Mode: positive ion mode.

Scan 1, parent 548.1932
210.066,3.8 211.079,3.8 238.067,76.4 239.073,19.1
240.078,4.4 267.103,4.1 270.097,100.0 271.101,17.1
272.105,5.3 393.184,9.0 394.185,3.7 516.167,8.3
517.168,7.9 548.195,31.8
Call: Not annotated. Elutes at 2.5 min.

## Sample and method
Acquired on: impact HD
Study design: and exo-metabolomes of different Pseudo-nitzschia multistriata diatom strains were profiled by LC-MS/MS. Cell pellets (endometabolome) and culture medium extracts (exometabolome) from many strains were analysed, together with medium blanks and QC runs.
Run type: pooled QC
Data set: Pseudo-nitzschia multistriata
MassIVE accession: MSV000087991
